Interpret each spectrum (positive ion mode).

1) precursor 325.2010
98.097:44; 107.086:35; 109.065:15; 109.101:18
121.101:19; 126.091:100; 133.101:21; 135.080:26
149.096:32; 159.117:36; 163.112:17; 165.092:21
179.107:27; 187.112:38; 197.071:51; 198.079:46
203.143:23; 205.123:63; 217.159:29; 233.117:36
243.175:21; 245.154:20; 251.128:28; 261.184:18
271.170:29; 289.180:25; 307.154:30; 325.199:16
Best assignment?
Ion C18H29O5+, likely [M+H]+ of C18H28O5; structure open. Estimated probability 0.80. Elutes at 332 s.
Peaks: 107.086: C8H11+; 109.065: C7H9O+; 109.101: C8H13+; 121.101: C9H13+; 133.101: C10H13+; 135.080: C9H11O+; 149.096: C10H13O+; 159.117: C12H15+; 163.112: C11H15O+; 165.092: C10H13O2+; 179.107: C11H15O2+; 203.143: C14H19O+; 205.123: C13H17O2+; 217.159: C15H21O+; 243.175: C17H23O+ (CH6O4 lost); 245.154: C16H21O2+ (C2H8O3 lost); 251.128: C14H19O4+ (C4H10O lost); 261.184: C17H25O2+ (CH2O2 + H2O lost); 271.170: C18H23O2+ (3 H2O lost); 289.180: C18H25O3+ (2 H2O lost); 325.199: C18H29O5+ precursor

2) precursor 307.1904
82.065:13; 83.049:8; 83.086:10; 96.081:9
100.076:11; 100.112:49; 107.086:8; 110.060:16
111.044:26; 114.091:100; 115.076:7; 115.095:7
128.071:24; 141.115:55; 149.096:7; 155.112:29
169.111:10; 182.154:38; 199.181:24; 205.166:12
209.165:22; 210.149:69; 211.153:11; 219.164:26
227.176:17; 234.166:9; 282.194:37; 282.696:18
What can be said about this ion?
The ion is C18H27O4+. This scan alone may not settle the call. Much of the strong signal is not assigned to this ion. Elutes at 333 s.

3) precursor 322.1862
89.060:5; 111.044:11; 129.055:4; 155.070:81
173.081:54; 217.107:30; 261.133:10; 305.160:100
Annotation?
Tentatively 1,4,7,10,13-pentaoxacyclononadecane-14,19-dione, O=C1CCCCC(=O)OCCOCCOCCOCCO1 (C14H24O7, [M+NH4]+). Estimated probability 0.53. Elutes at 335 s.
Structure candidates for C14H24O7 [M+NH4]+, most likely first: 1,4,7,10,13-pentaoxacyclononadecane-14,19-dione, O=C1CCCCC(=O)OCCOCCOCCOCCO1, p=0.53; something else, p=0.47
Peaks: 89.060: C4H9O2+; 111.044: C6H7O2+; 129.055: C6H9O3+; 155.070: C8H11O3+; 173.081: C8H13O4+; 217.107: C10H17O5+; 261.133: C12H21O6+ (C2H7NO lost); 305.160: C14H25O7+ (NH3 lost)

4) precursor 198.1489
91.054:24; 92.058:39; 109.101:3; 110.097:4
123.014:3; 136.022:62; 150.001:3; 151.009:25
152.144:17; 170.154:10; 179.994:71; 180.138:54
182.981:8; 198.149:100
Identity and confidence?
The ion is C11H20NO2+. Elutes at 337 s.

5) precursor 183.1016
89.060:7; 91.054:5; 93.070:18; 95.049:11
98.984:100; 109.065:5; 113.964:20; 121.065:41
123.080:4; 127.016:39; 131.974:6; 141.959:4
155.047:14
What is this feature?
Ion C10H15O3+, likely [M+H]+ of C10H14O3; structure open. Much of the strong signal is not assigned to this ion. Elutes at 338 s.

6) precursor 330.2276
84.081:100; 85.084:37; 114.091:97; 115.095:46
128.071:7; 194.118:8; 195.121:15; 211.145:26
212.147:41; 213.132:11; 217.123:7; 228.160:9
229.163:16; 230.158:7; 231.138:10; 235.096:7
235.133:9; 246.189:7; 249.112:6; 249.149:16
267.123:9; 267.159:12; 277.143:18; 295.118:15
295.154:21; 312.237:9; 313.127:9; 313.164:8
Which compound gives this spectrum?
Best ion formula, uncertain: C17H32NO5+. Elutes at 339 s.

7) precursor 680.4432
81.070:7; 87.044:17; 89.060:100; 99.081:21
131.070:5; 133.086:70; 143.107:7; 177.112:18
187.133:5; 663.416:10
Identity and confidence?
[M+NH4]+ of C30H62O15; a weak lead is OCCOCCOCCOCCOCCOCCOCCCCOCCOCCOCCOCCOCCOCCOCCO or something close to it. Class: Organooxygen compounds. Estimated probability 0.52. Elutes at 340 s.
Structure candidates for C30H62O15 [M+NH4]+, most likely first: CCOCCOCCOCCOCCOCCOCCOCCOCCOCCOCCOCCOCCOCCOCCO, p=0.30; OCCOCCOCCOCCOCCOCCOCCCCOCCOCCOCCOCCOCCOCCOCCO, p=0.17; something else, p=0.53
Peaks: 81.070: C6H9+; 87.044: C4H7O2+; 89.060: C4H9O2+; 99.081: C6H11O+; 131.070: C6H11O3+; 133.086: C6H13O3+; 143.107: C8H15O2+; 177.112: C8H17O4+; 187.133: C10H19O3+; 663.416: C30H63O15+ (NH3 lost)

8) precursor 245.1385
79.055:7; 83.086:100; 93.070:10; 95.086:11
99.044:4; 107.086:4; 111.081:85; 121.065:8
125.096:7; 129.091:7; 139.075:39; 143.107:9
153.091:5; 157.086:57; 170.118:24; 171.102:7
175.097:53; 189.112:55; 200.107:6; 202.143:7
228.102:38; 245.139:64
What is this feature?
Ion C12H21O5+, likely [M+H]+ of C12H20O5; structure open. Estimated probability 0.85. Elutes at 340 s.
Peaks: 79.055: C6H7+; 83.086: C6H11+; 93.070: C7H9+; 95.086: C7H11+; 99.044: C5H7O2+; 107.086: C8H11+; 111.081: C7H11O+; 121.065: C8H9O+; 125.096: C8H13O+; 129.091: C7H13O2+; 139.075: C8H11O2+; 143.107: C8H15O2+; 153.091: C9H13O2+ (C3H8O3 lost); 157.086: C8H13O3+ (C4H8O2 lost); 171.102: C9H15O3+ (C3H6O2 lost); 175.097: C8H15O4+ (C4H6O lost); 189.112: C9H17O4+ (C3H4O lost); 245.139: C12H21O5+ precursor

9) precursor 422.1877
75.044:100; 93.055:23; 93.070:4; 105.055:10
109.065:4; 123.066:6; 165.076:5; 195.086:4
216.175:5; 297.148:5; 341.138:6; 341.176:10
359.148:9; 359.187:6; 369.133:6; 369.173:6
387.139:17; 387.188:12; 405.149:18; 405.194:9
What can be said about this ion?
Fragments with one fitting formula: 123.066 C4H11O4+, 105.055 C4H9O3+, 93.055 C3H9O3+, 75.044 C3H7O2+. No formula scored well. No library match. Elutes at 341 s.

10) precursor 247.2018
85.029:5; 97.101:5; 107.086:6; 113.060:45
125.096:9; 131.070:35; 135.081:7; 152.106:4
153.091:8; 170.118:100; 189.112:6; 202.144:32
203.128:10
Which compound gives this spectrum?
Best ion formula, uncertain: C12H27N2O3+. This ion alone may not settle the call. Estimated probability 0.85. Elutes at 342 s.
Peaks: 85.029: C4H5O2+; 97.101: C7H13+; 107.086: C8H11+; 113.060: C6H9O2+; 125.096: C8H13O+; 131.070: C6H11O3+; 135.081: C9H11O+; 170.118: C9H16NO2+ (C3H11NO lost); 202.144: C10H20NO3+ (C2H7N lost)

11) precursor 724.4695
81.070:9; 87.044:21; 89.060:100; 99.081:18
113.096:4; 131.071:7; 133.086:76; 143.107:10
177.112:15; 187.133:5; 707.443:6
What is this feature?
Best ion formula, uncertain: C32H70NO16+. Estimated probability 0.59. Elutes at 347 s.
Structure candidates for C32H66O16 [M+NH4]+, most likely first: OCCOCCOCCOCCOCCOCCOCCOCCCCOCCOCCOCCOCCOCCOCCOCCO (in silico), p=0.11; CCOCCOCCOCCOCCOCCOCCOCCOCCOCCOCCOCCOCCOCCOCCOCCO, p=0.04; something else, p=0.85
Peaks: 81.070: C6H9+; 87.044: C4H7O2+; 89.060: C4H9O2+; 99.081: C6H11O+; 113.096: C7H13O+; 131.071: C6H11O3+; 133.086: C6H13O3+; 143.107: C8H15O2+; 177.112: C8H17O4+; 187.133: C10H19O3+; 707.443: C32H67O16+ (NH3 lost)

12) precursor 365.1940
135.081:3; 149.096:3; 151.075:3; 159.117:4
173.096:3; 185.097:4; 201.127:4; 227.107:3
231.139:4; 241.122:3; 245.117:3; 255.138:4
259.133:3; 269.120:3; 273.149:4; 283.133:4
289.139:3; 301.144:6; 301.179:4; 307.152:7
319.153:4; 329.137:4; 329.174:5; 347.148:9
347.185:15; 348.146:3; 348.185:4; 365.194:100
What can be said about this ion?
Ion C18H30NaO6+, likely [M+Na]+ of C18H30O6; structure open. This scan alone may not settle the call. Estimated probability 0.92. Elutes at 349 s.
Peaks: 135.081: C9H11O+; 149.096: C10H13O+; 151.075: C9H11O2+; 159.117: C12H15+; 173.096: C12H13O+; 185.097: C13H13O+; 227.107: C15H15O2+; 231.139: C15H19O2+; 241.122: C16H17O2+; 245.117: C15H17O3+; 255.138: C17H19O2+; 259.133: C16H19O3+; 273.149: C17H21O3+ (CH9NaO3 lost); 307.152: C15H24NaO5+ (C3H6O lost); 365.194: C18H30NaO6+ precursor

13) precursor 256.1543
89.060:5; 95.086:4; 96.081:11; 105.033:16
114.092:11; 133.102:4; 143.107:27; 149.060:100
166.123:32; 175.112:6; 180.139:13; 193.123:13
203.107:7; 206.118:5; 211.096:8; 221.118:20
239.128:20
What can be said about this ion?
The ion is C13H22NO4+. May be an in-source fragment. Estimated probability 0.97. Elutes at 350 s.
Peaks: 89.060: C4H9O2+; 95.086: C7H11+; 105.033: C7H5O+; 133.102: C10H13+; 143.107: C8H15O2+; 166.123: C10H16NO+ (C3H6O3 lost); 175.112: C12H15O+ (CH7NO3 lost); 180.139: C11H18NO+ (C2H4O3 lost); 193.123: C12H17O2+ (CH5NO2 lost); 203.107: C13H15O2+ (2 H2O + NH3 lost); 206.118: C12H16NO2+ (CH6O2 lost); 211.096: C11H15O4+ (C2H7N lost); 221.118: C13H17O3+ (H2O + NH3 lost); 239.128: C13H19O4+ (NH3 lost)

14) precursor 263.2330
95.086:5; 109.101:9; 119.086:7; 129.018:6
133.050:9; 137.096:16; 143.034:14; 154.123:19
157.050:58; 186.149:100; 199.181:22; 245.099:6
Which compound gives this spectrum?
No formula scored well. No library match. Elutes at 354 s.

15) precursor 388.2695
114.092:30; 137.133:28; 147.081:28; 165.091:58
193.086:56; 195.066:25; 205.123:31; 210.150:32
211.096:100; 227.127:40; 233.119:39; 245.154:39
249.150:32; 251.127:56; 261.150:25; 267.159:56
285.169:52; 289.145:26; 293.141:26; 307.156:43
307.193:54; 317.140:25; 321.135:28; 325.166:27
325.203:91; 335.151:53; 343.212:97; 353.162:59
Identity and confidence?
Best ion formula, uncertain: C20H38NO6+. This scan alone may not settle the call. Elutes at 355 s.

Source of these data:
Source given for the study: environmental samples
Mass spectrometer: Q Exactive
Run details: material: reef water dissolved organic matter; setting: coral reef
Data set: Moorea2021 Diel PearlJam Recharge
Tags: Coral reefs, DOM
